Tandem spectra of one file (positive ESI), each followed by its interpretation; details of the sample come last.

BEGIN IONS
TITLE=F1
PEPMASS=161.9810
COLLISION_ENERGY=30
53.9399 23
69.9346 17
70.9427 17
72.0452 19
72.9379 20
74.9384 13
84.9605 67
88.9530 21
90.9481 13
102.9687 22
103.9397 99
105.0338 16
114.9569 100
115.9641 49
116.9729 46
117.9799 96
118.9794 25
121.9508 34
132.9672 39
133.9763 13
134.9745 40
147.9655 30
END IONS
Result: Reads as inorganic or metal-containing ion. Estimated probability 0.80. Retention time: 25.9 min.

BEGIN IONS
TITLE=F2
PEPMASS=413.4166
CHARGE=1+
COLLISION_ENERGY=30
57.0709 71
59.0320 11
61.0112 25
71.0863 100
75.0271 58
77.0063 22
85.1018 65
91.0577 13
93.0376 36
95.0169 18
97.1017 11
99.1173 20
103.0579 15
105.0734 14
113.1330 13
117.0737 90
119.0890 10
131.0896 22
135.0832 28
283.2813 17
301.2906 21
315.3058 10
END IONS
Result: Fragments with one fitting formula: 113.1330 C8H17+, 99.1173 C7H15+, 97.1017 C7H13+, 85.1018 C6H13+, 71.0863 C5H11+. No formula scored well. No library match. Retention time: 25.9 min.

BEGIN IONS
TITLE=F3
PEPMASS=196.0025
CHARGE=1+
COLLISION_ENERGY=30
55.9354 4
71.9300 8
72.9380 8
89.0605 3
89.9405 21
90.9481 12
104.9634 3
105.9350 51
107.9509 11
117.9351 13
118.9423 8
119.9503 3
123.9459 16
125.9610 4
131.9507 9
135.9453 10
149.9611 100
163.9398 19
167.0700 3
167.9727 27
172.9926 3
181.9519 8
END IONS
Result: Reads as inorganic or metal-containing ion. Estimated probability 0.80. Retention time: 25.9 min.

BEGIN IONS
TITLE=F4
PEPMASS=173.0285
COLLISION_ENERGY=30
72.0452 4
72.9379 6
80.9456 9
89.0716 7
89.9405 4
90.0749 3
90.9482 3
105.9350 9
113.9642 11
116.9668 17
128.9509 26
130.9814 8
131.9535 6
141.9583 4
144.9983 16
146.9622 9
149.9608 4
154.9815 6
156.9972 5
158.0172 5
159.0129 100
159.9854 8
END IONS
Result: Reads as inorganic or metal-containing ion. Estimated probability 0.80. Retention time: 25.9 min.

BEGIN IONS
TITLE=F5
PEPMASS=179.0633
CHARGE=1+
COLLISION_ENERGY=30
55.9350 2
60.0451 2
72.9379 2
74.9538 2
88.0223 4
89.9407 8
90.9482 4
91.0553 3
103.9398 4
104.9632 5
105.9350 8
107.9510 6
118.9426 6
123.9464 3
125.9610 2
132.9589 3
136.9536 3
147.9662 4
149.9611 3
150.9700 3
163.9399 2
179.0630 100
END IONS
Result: Reads as inorganic or metal-containing ion. Estimated probability 0.80. Retention time: 25.9 min.

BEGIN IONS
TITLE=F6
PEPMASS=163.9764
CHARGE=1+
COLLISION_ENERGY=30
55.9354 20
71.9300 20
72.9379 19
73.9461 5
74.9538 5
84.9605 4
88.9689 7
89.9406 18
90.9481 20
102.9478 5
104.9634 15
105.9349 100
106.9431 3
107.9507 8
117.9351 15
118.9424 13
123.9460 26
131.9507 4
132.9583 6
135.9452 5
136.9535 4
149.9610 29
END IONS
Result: Reads as inorganic or metal-containing ion. Estimated probability 0.80. Retention time: 25.9 min.

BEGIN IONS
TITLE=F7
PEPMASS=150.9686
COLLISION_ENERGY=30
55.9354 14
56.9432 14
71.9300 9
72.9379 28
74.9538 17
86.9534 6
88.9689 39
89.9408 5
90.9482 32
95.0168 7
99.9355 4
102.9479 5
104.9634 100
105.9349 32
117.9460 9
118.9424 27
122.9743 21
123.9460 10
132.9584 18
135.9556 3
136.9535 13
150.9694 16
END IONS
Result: Reads as inorganic or metal-containing ion. Estimated probability 0.80. Retention time: 25.9 min.

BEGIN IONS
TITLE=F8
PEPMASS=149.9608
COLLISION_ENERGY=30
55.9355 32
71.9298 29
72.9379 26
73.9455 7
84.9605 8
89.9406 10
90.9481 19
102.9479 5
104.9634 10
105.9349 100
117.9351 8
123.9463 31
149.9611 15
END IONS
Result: Reads as inorganic or metal-containing ion. Estimated probability 0.80. Retention time: 25.9 min.

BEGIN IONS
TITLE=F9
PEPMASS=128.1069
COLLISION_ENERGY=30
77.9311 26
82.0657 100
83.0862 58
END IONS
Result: C7H14NO+; most likely C7H13NO as [M+H]+. No structure assigned. Estimated probability 0.78. Retention time: 25.9 min.
Candidates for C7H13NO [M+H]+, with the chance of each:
- N-Cyclohexylformamide, O=CNC1CCCCC1 0.30
- Cyclohexanecarboxamide, NC(=O)C1CCCCC1 0.06
- something else 0.64
Peak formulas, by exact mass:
- 82.0657 C5H8N+ loss of C2H6O
- 83.0862 C6H11+ loss of CH3NO

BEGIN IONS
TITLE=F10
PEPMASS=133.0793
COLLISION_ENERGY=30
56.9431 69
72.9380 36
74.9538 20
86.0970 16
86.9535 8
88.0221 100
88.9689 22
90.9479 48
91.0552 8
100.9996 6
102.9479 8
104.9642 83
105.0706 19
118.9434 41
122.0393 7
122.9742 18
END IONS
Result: Tentative composition C5H13N2S+. Much of the strong signal is not assigned to this ion. The spectrum may be mixed. Retention time: 26.0 min.

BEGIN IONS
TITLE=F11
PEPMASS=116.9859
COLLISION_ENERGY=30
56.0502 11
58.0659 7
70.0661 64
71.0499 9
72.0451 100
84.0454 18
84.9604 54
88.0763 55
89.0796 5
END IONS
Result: Neutral losses: CH4O to 84.9604. No formula scored well. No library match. Retention time: 26.0 min.

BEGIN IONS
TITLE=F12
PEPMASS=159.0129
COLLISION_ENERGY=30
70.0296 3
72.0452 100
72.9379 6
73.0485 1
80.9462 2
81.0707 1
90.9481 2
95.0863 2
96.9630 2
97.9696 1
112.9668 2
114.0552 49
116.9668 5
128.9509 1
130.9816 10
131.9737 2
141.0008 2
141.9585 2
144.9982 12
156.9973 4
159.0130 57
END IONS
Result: Reads as inorganic or metal-containing ion. A better scan would help confirm this. Estimated probability 0.78. Retention time: 26.0 min.

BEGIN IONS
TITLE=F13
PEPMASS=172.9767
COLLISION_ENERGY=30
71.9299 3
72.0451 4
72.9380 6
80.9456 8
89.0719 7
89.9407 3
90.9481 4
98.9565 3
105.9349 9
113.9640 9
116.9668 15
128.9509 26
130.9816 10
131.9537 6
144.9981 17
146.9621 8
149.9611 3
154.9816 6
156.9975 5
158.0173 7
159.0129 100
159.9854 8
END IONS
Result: Reads as inorganic or metal-containing ion. Estimated probability 0.80. Retention time: 26.0 min.

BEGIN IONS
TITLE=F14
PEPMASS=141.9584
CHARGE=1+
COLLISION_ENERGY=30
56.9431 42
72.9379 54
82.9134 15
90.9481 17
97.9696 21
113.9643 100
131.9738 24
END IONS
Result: Reads as inorganic or metal-containing ion. Estimated probability 0.80. Retention time: 26.0 min.

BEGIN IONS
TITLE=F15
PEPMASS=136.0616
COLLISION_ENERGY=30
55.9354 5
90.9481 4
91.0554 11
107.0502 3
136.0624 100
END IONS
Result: Tentative composition C5H6N5+. A better scan would help confirm this. Retention time: 26.0 min.

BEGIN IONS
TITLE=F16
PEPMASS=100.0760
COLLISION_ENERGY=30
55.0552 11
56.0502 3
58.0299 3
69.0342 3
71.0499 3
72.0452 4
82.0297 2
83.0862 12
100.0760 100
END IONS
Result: Tentative composition C5H10NO+. Estimated probability 0.85. Retention time: 26.0 min.
Peak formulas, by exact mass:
- 55.0552 C4H7+ loss of CH3NO
- 56.0502 C3H6N+ loss of C2H4O
- 58.0299 C2H4NO+ loss of C3H6
- 69.0342 C4H5O+ loss of CH5N
- 71.0499 C4H7O+ loss of CH3N
- 72.0452 C3H6NO+ loss of C2H4
- 100.0760 precursor

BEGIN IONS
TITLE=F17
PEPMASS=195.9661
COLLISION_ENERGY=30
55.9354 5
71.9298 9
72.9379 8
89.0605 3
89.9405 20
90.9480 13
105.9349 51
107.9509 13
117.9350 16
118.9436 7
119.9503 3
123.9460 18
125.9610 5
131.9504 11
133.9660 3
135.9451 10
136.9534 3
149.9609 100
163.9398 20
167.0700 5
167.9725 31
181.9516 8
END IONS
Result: Reads as inorganic or metal-containing ion. Estimated probability 0.80. Retention time: 26.0 min.

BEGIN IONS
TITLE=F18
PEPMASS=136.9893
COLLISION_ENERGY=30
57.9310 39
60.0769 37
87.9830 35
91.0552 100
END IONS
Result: Reads as inorganic or metal-containing ion. A better scan would help confirm this. Estimated probability 0.78. Retention time: 26.0 min.

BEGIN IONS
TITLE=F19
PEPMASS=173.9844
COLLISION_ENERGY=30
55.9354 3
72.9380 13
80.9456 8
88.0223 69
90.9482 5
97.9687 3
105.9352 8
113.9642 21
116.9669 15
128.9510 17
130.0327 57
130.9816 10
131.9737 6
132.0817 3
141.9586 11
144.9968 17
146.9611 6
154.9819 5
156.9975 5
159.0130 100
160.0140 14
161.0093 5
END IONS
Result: Reads as inorganic or metal-containing ion. Estimated probability 0.80. Retention time: 26.0 min.

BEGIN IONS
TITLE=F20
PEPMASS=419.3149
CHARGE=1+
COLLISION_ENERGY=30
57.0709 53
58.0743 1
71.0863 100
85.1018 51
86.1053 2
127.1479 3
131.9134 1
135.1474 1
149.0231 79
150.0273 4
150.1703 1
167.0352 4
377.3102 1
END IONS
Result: Fragments with one fitting formula: 85.1018 C6H13+, 71.0863 C5H11+. No formula scored well. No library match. Retention time: 26.0 min.

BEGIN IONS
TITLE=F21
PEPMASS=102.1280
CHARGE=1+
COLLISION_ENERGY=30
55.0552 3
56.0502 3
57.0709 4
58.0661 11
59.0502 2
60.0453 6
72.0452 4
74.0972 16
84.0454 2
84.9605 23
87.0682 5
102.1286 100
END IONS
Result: Tentative composition C6H16N+. Retention time: 26.0 min.

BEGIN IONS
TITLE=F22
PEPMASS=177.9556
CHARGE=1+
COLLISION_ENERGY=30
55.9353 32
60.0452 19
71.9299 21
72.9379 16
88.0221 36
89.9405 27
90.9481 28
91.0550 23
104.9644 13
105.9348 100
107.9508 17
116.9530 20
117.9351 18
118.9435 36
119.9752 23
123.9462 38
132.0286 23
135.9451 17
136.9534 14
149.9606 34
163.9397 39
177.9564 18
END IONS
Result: Reads as inorganic or metal-containing ion. Estimated probability 0.80. Retention time: 26.0 min.

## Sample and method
Species: Homo sapiens
Acquired on: Agilent 6545 QTOF
Preparation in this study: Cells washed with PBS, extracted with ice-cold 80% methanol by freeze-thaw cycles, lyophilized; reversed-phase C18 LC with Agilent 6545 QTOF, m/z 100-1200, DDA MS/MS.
Material: breast cancer cells
Extract: 80% methanol
Strain: MDA-MB-231
Genotype: KDM2B knockdown (shKDM2B)
This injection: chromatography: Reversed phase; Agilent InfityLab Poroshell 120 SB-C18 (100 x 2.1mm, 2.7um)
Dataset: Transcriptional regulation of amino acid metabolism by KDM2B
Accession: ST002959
